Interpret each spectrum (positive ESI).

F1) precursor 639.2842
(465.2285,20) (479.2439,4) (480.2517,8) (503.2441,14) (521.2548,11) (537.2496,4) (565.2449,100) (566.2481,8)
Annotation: Tentative composition C36H39N4O7+. RT = 5.2 min.
Annotated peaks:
- m/z 537.2496 C32H33N4O4+
- m/z 565.2449 C33H33N4O5+ (C3H6O2 lost)

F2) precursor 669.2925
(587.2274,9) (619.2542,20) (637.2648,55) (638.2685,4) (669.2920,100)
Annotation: Tentative composition C37H41N4O8+. RT = 4.6 min.
Annotated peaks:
- m/z 587.2274 C35H31N4O5+ (C2H10O3 lost)
- m/z 619.2542 C36H35N4O6+ (CH6O2 lost)
- m/z 637.2648 C36H37N4O7+ (CH4O lost)
- m/z 669.2920 C37H41N4O8+ precursor

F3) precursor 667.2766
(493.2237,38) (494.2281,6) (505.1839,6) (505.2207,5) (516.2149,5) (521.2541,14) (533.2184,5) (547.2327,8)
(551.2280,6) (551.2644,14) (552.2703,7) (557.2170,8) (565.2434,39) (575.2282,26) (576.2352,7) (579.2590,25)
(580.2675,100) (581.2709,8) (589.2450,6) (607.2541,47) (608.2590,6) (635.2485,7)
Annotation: C37H39N4O8+; most likely C37H38N4O8 as [M+H]+. No structure assigned. Class: Tetrapyrroles and derivatives. A better scan would help confirm this. RT = 5.1 min.
Annotated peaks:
- m/z 551.2280 C32H31N4O5+
- m/z 565.2434 C33H33N4O5+
- m/z 575.2282 C34H31N4O5+ (C3H8O3 lost)
- m/z 579.2590 C34H35N4O5+ (C3H4O3 lost)
- m/z 589.2450 C35H33N4O5+ (C2H6O3 lost)
- m/z 607.2541 C35H35N4O6+ (C2H4O2 lost)
- m/z 635.2485 C36H35N4O7+ (CH4O lost)

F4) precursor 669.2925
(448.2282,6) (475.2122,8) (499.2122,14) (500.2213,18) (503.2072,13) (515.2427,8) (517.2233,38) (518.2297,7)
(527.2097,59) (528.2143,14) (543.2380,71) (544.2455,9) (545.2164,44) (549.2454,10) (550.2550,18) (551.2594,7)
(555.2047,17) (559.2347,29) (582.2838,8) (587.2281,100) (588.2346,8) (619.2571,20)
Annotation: C37H41N4O8+; most likely C37H40N4O8 as [M+H]+. No structure assigned. RT = 4.6 min.
Annotated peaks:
- m/z 448.2282 C31H30NO2+
- m/z 499.2122 C31H31O6+
- m/z 500.2213 C34H30NO3+
- m/z 527.2097 C26H31N4O8+
- m/z 545.2164 C32H33O8+
- m/z 555.2047 C34H27N4O4+
- m/z 587.2281 C35H31N4O5+ (C2H10O3 lost)
- m/z 619.2571 C36H35N4O6+ (CH6O2 lost)

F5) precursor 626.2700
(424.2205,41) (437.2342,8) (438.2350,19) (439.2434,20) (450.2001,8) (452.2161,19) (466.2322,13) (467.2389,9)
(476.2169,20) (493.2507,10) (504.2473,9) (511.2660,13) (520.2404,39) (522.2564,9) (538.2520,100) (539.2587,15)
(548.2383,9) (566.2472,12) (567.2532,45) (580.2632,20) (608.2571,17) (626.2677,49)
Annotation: Tentative composition C35H37N4O7+. The selected precursor is its M+1 isotope peak. RT = 4.8 min

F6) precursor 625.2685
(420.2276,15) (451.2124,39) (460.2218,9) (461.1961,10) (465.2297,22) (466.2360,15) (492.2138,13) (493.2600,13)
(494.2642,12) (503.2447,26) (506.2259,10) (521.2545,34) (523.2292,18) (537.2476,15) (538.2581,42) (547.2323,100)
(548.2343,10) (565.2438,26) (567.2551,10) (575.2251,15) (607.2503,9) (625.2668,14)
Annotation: Tentative composition C35H37N4O7+. A better scan would help confirm this. RT = 4.7 min.
Annotated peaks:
- m/z 420.2276 C25H30N3O3+
- m/z 460.2218 C27H30N3O4+
- m/z 494.2642 C33H36NO3+
- m/z 506.2259 C28H32N3O6+
- m/z 537.2476 C32H33N4O4+ (C3H4O3 lost)
- m/z 538.2581 C34H36NO5+ (CHN3O2 lost)
- m/z 547.2323 C33H31N4O4+ (C2H6O3 lost)
- m/z 565.2438 C33H33N4O5+ (C2H4O2 lost)
- m/z 567.2551 C33H35N4O5+ (C2H2O2 lost)
- m/z 575.2251 C34H31N4O5+ (CH6O2 lost)
- m/z 607.2503 C35H35N4O6+ (H2O lost)
- m/z 625.2668 C35H37N4O7+ precursor

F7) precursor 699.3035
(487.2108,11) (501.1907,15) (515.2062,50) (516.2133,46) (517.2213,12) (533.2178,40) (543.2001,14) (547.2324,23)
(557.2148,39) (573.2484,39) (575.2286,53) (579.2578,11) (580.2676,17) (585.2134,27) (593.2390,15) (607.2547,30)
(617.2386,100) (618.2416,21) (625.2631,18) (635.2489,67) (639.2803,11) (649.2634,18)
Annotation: C38H43N4O9+; most likely C38H42N4O9 as [M+H]+. No structure assigned. Class: Tetrapyrroles and derivatives. A better scan would help confirm this. RT = 5.1 min.
Possible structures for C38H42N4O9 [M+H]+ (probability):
- COC(=O)CCC1=C(CC(=O)OC)c2cc3[nH]c(cc4nc(cc5[nH]c(cc1n2)c(CCC(=O)OC)c5CC(=O)OC)C(C)(C)C4=O)c(C)c3C 0.09
- COC(=O)CCC1=C(CC(=O)OC)c2cc3[nH]c(cc4nc(cc5[nH]c(cc1n2)c(CCC(=O)OC)c5CC(=O)OC)C(=O)C4(C)C)c(C)c3C 0.05
- not listed 0.86
Annotated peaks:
- m/z 501.1907 C30H29O7+
- m/z 515.2062 C31H31O7+
- m/z 543.2001 C32H31O8+
- m/z 557.2148 C33H33O8+
- m/z 593.2390 C34H33N4O6+
- m/z 607.2547 C35H35N4O6+ (C3H8O3 lost)
- m/z 617.2386 C36H33N4O6+ (C2H10O3 lost)
- m/z 625.2631 C35H37N4O7+ (C3H6O2 lost)
- m/z 635.2489 C36H35N4O7+ (C2H8O2 lost)
- m/z 639.2803 C36H39N4O7+ (C2H4O2 lost)
- m/z 649.2634 C37H37N4O7+ (CH6O2 lost)

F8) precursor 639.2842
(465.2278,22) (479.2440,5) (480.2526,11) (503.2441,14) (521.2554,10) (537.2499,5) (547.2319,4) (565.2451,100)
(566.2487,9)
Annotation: Tentative composition C36H39N4O7+. RT = 5.2 min.
Annotated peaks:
- m/z 480.2526 C32H34NO3+
- m/z 537.2499 C32H33N4O4+
- m/z 547.2319 C33H31N4O4+ (C3H8O3 lost)
- m/z 565.2451 C33H33N4O5+ (C3H6O2 lost)

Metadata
Species: Thapsia garganica
Preparation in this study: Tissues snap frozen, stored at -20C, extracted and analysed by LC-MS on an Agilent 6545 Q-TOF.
Dataset: Thapsia Chemical Defense
